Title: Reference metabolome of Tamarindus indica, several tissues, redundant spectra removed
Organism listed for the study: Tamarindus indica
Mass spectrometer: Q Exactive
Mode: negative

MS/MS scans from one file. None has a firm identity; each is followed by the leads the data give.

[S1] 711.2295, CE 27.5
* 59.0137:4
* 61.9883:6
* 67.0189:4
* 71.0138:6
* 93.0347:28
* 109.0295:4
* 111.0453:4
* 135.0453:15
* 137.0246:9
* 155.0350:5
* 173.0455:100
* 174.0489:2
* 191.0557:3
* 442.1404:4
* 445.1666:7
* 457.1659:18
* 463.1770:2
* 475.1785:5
Best ion formula, uncertain: C36H39O15-. Estimated probability 0.58.
Peak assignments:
- 457.1659 C28H25O6-
- 445.1666 C27H25O6-
- 173.0455 C7H9O5-
- 155.0350 C7H7O4-
- 137.0246 C7H5O3-
- 135.0453 C8H7O2-
- 111.0453 C6H7O2-
- 109.0295 C6H5O2-
- 93.0347 C6H5O-
- 71.0138 C3H3O2-
- 67.0189 C4H3O-

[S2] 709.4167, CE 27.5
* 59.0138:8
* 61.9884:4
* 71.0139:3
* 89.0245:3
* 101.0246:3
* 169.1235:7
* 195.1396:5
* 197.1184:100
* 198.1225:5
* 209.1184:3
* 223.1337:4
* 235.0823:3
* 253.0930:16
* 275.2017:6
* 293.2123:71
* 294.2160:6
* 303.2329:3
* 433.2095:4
Best ion formula, uncertain: C38H61O12-. Estimated probability 0.68.
Peak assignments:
- 433.2095 C20H33O10-
- 293.2123 C18H29O3-
- 275.2017 C18H27O2-
- 253.0930 C9H17O8-
- 197.1184 C11H17O3-
- 195.1396 C12H19O2-
- 169.1235 C10H17O2-
- 59.0138 C2H3O2-

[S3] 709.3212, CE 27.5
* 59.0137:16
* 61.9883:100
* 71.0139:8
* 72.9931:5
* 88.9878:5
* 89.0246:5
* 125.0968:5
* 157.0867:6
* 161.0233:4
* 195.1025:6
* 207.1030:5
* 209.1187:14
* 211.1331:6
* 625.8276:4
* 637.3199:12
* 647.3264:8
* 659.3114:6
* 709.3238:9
Low-mass fragments fit 72.9931 C2HO3-, 71.0139 C3H3O2-, 59.0137 C2H3O2-.

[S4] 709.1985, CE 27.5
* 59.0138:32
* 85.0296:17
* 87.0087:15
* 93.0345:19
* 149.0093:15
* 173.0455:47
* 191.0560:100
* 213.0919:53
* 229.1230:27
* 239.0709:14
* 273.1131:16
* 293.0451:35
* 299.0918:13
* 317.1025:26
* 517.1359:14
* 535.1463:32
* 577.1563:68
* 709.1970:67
Ion C32H37O18-, likely [M-H]- of C32H38O18; structure open. Estimated probability 0.90.
Peak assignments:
- 709.1970 precursor
- 577.1563 C27H29O14- (loss of C5H8O4)
- 535.1463 C25H27O13- (loss of C7H10O5)
- 517.1359 C25H25O12- (loss of C7H12O6)
- 293.0451 C17H9O5-
- 273.1131 C16H17O4-
- 239.0709 C15H11O3-
- 229.1230 C15H17O2-
- 213.0919 C14H13O2-
- 191.0560 C7H11O6-
- 173.0455 C7H9O5-
- 149.0093 C4H5O6-
- 93.0345 C6H5O-
- 87.0087 C3H3O3-
- 85.0296 C4H5O2-
- 59.0138 C2H3O2-

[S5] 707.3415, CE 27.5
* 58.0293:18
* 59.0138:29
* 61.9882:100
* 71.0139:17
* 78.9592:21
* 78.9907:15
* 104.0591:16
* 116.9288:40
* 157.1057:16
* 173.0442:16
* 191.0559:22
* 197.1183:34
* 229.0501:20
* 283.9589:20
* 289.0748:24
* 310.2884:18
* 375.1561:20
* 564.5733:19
Low-mass fragments fit 71.0139 C3H3O2-, 59.0138 C2H3O2-.

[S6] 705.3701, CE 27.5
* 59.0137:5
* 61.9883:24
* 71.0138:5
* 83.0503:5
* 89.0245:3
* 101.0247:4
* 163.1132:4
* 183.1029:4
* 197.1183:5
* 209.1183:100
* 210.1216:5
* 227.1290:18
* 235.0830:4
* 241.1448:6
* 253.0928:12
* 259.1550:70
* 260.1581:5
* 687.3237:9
Best ion formula, uncertain: C34H57O15-. Estimated probability 0.51.
Peak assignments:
- 259.1550 C13H23O5-
- 253.0928 C9H17O8-
- 241.1448 C13H21O4-
- 235.0830 C9H15O7-
- 227.1290 C12H19O4-
- 209.1183 C12H17O3-
- 197.1183 C11H17O3-
- 183.1029 C10H15O3-
- 163.1132 C11H15O-
- 83.0503 C5H7O-
- 71.0138 C3H3O2-
- 59.0137 C2H3O2-

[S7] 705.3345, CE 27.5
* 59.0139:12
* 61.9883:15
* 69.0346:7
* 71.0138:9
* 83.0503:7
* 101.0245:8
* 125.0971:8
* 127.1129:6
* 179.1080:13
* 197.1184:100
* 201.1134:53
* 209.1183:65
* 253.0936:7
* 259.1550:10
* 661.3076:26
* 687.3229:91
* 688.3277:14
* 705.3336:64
Best ion formula, uncertain: C33H53O16-. Estimated probability 0.77.
Peak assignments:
- 705.3336 precursor
- 687.3229 C33H51O15- (loss of H2O)
- 661.3076 C31H49O15- (loss of C2H4O)
- 259.1550 C13H23O5-
- 253.0936 C9H17O8-
- 209.1183 C12H17O3-
- 201.1134 C10H17O4-
- 197.1184 C11H17O3-
- 179.1080 C11H15O2-
- 127.1129 C8H15O-
- 125.0971 C8H13O-
- 101.0245 C4H5O3-
- 83.0503 C5H7O-
- 71.0138 C3H3O2-
- 69.0346 C4H5O-
- 59.0139 C2H3O2-

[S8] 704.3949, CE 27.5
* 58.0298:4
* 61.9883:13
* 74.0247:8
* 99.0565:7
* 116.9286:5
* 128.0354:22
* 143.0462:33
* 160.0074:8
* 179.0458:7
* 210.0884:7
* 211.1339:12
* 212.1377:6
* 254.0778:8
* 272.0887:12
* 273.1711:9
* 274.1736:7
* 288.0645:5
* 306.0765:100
Low-mass fragments fit 143.0462 C5H7N2O3-, 128.0354 C5H6NO3-, 99.0565 C4H7N2O-, 74.0247 C2H4NO2-.

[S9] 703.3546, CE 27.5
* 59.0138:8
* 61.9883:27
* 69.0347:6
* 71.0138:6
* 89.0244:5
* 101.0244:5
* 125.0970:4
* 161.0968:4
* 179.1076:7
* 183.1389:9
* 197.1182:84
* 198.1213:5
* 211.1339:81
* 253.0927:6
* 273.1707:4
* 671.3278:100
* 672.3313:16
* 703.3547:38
Low-mass fragments fit 101.0244 C4H5O3-, 71.0138 C3H3O2-, 69.0347 C4H5O-, 59.0138 C2H3O2-.

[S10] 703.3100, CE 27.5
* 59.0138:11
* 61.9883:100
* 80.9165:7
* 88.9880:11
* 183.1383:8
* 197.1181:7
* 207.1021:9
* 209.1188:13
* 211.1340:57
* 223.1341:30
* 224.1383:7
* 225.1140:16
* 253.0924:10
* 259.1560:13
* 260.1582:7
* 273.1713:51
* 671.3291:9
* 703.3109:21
Low-mass fragments fit 59.0138 C2H3O2-.

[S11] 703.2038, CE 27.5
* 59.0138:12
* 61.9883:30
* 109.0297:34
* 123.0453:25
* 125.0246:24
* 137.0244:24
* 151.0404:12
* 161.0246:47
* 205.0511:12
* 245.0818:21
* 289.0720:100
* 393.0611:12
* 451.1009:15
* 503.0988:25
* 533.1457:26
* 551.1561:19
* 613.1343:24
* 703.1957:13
Best ion formula, uncertain: C37H35O14-. Estimated probability 0.73.
Peak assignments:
- 613.1343 C33H25O12- (loss of C4H10O2)
- 551.1561 C29H27O11- (loss of C8H8O3)
- 533.1457 C29H25O10- (loss of C8H10O4)
- 503.0988 C27H19O10-
- 393.0611 C21H13O8-
- 289.0720 C15H13O6-
- 245.0818 C14H13O4-
- 205.0511 C11H9O4-
- 161.0246 C9H5O3-
- 151.0404 C8H7O3-
- 137.0244 C7H5O3-
- 125.0246 C6H5O3-
- 123.0453 C7H7O2-
- 109.0297 C6H5O2-
- 59.0138 C2H3O2-

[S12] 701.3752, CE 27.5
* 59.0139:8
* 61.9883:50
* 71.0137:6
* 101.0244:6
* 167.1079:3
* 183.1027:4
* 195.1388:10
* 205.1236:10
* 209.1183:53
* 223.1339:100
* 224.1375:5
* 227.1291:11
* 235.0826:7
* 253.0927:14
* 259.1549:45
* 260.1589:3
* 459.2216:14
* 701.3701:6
Best ion formula, uncertain: C35H57O14-. Estimated probability 0.63.
Peak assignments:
- 701.3701 precursor
- 259.1549 C13H23O5-
- 253.0927 C9H17O8-
- 235.0826 C9H15O7-
- 227.1291 C12H19O4-
- 223.1339 C13H19O3-
- 209.1183 C12H17O3-
- 205.1236 C13H17O2-
- 195.1388 C12H19O2-
- 183.1027 C10H15O3-
- 101.0244 C4H5O3-
- 71.0137 C3H3O2-
- 59.0139 C2H3O2-

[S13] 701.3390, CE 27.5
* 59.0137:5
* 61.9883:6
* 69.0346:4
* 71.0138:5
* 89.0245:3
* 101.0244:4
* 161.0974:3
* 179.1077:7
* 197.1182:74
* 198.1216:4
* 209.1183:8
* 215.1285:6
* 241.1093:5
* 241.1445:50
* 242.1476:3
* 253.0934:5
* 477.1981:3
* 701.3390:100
Best ion formula, uncertain: C34H53O15-. Estimated probability 0.66.
Peak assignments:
- 701.3390 precursor
- 253.0934 C9H17O8-
- 241.1445 C13H21O4-
- 241.1093 C12H17O5-
- 215.1285 C11H19O4-
- 209.1183 C12H17O3-
- 197.1182 C11H17O3-
- 179.1077 C11H15O2-
- 161.0974 C11H13O-
- 101.0244 C4H5O3-
- 89.0245 C3H5O3-
- 71.0138 C3H3O2-
- 69.0346 C4H5O-
- 59.0137 C2H3O2-

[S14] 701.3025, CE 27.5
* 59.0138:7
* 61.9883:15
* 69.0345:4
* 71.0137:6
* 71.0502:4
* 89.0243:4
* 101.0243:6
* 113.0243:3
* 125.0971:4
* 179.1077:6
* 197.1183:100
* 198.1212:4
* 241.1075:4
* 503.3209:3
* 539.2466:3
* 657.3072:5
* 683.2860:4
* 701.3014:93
Low-mass fragments fit 101.0243 C4H5O3-, 71.0137 C3H3O2-, 59.0138 C2H3O2-.

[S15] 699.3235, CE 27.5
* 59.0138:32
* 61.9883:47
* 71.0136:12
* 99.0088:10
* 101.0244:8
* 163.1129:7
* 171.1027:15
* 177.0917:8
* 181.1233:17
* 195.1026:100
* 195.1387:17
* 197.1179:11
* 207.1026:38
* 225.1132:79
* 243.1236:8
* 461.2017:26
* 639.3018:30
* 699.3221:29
Best ion formula, uncertain: C34H51O15-. Estimated probability 0.59.
Peak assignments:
- 699.3221 precursor
- 639.3018 C32H47O13- (loss of C2H4O2)
- 243.1236 C12H19O5-
- 225.1132 C12H17O4-
- 207.1026 C12H15O3-
- 197.1179 C11H17O3-
- 195.1387 C12H19O2-
- 195.1026 C11H15O3-
- 181.1233 C11H17O2-
- 177.0917 C11H13O2-
- 171.1027 C9H15O3-
- 163.1129 C11H15O-
- 101.0244 C4H5O3-
- 99.0088 C4H3O3-
- 71.0136 C3H3O2-
- 59.0138 C2H3O2-

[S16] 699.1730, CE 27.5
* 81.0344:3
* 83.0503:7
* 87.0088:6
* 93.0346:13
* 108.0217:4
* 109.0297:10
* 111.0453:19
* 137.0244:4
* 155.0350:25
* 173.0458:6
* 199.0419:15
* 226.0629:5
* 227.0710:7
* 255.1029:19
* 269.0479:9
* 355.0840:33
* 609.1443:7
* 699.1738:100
Low-mass fragments fit 173.0458 C7H9O5-, 155.0350 C7H7O4-, 137.0244 C7H5O3-, 111.0453 C6H7O2-, 109.0297 C6H5O2-, 93.0346 C6H5O-, 87.0088 C3H3O3-, 83.0503 C5H7O-, 81.0344 C5H5O-.

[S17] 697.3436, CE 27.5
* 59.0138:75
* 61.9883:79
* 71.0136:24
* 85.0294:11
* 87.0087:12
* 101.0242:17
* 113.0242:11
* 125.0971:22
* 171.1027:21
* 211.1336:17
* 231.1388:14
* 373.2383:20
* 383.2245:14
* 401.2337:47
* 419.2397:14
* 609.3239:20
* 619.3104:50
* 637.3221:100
Best ion formula, uncertain: C35H53O14-. Estimated probability 0.63.
Peak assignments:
- 637.3221 C33H49O12- (loss of C2H4O2)
- 401.2337 C24H33O5-
- 373.2383 C23H33O4-
- 231.1388 C15H19O2-
- 211.1336 C12H19O3-
- 171.1027 C9H15O3-
- 125.0971 C8H13O-
- 113.0242 C5H5O3-
- 101.0242 C4H5O3-
- 87.0087 C3H3O3-
- 85.0294 C4H5O2-
- 71.0136 C3H3O2-
- 59.0138 C2H3O2-

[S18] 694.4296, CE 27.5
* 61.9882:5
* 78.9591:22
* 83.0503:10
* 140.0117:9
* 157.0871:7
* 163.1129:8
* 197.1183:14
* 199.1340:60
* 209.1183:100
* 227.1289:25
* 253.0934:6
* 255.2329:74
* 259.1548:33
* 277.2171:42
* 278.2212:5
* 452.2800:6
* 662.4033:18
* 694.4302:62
A weak lead: PE 29:1;O3, C34H66NO11P, [M-H]-. Estimated probability 0.69.
Peak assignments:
- 694.4302 precursor
- 662.4033 C33H61NO10P- (loss of CH4O)
- 452.2800 C21H43NO7P-
- 277.2171 C18H29O2-
- 259.1548 C13H23O5-
- 255.2329 C16H31O2-
- 253.0934 C9H17O8-
- 227.1289 C12H19O4-
- 209.1183 C12H17O3-
- 199.1340 C11H19O3-
- 197.1183 C11H17O3-
- 163.1129 C11H15O-
- 157.0871 C8H13O3-
- 140.0117 C2H7NO4P-
- 83.0503 C5H7O-
- 78.9591 O3P-

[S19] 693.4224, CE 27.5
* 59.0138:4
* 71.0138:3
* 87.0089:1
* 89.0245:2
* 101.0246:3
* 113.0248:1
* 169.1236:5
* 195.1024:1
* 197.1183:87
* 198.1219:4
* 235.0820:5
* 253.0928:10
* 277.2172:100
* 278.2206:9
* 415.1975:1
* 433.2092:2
Best ion formula, uncertain: C38H61O11-. Estimated probability 0.51.
Peak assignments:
- 277.2172 C18H29O2-
- 253.0928 C9H17O8-
- 235.0820 C9H15O7-
- 197.1183 C11H17O3-
- 169.1236 C10H17O2-

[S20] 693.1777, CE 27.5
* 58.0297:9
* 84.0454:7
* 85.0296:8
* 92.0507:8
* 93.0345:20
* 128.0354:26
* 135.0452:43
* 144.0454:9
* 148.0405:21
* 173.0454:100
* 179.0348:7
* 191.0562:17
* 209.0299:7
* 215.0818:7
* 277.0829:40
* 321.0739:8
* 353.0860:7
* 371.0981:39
Ranked ion formulas (unconfirmed): C30H33N2O17- (91% of fragment height). Low-mass fragments fit 144.0454 C9H6NO-, 128.0354 C5H6NO3-, 93.0345 C6H5O-, 92.0507 C6H6N-, 85.0296 C4H5O2-, 84.0454 C4H6NO-, 58.0297 C2H4NO-.

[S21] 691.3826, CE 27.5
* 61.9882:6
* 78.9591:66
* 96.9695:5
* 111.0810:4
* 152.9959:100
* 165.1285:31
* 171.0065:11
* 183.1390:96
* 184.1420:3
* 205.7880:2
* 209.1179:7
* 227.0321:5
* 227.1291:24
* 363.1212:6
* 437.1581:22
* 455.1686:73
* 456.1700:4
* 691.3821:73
Best ion formula, uncertain: C34H60O12P-.
Peak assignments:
- 691.3821 precursor
- 455.1686 C18H32O11P-
- 437.1581 C18H30O10P-
- 363.1212 C15H24O8P-
- 227.1291 C12H19O4-
- 227.0321 C6H12O7P-
- 209.1179 C12H17O3-
- 183.1390 C11H19O2-
- 171.0065 C3H8O6P-
- 165.1285 C11H17O-
- 152.9959 C3H6O5P-
- 96.9695 H2O4P-
- 78.9591 O3P-

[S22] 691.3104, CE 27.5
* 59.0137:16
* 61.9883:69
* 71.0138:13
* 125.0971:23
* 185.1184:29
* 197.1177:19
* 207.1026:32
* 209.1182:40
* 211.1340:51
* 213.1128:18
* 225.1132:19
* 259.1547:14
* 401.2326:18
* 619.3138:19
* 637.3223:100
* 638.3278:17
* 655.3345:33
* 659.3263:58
Mass differences fit HCl to 655.3345. Low-mass fragments fit 125.0971 C8H13O-, 71.0138 C3H3O2-, 59.0137 C2H3O2-.

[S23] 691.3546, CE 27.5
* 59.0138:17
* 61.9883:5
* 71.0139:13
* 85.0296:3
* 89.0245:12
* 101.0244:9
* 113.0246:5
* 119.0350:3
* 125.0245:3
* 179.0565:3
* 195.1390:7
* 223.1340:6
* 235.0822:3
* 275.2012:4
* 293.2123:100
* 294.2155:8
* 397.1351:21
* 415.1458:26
Best ion formula, uncertain: C33H55O15-. Estimated probability 0.80.
Peak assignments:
- 415.1458 C15H27O13-
- 397.1351 C15H25O12-
- 293.2123 C18H29O3-
- 275.2012 C18H27O2-
- 223.1340 C13H19O3-
- 195.1390 C12H19O2-
- 113.0246 C5H5O3-
- 101.0244 C4H5O3-
- 89.0245 C3H5O3-
- 71.0139 C3H3O2-
- 59.0138 C2H3O2-

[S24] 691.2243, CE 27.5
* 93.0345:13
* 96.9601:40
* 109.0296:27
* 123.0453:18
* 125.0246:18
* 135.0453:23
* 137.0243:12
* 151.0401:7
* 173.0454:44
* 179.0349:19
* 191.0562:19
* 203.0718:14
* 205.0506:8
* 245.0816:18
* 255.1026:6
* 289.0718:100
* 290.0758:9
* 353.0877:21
Low-mass fragments fit 137.0243 C7H5O3-, 125.0246 C6H5O3-, 123.0453 C7H7O2-, 109.0296 C6H5O2-, 93.0345 C6H5O-.

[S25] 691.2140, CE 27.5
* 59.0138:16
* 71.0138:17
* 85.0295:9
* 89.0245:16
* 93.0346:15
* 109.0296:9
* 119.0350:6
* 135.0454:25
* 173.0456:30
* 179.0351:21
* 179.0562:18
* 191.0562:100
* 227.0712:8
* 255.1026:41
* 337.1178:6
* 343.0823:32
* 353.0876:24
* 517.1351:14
Ranked ion formulas (unconfirmed): C35H35N2O13- (97% of fragment height). Low-mass fragments fit 173.0456 C7H9O5-, 119.0350 C4H7O4-, 109.0296 C6H5O2-, 93.0346 C6H5O-, 89.0245 C3H5O3-, 85.0295 C4H5O2-, 71.0138 C3H3O2-, 59.0138 C2H3O2-.
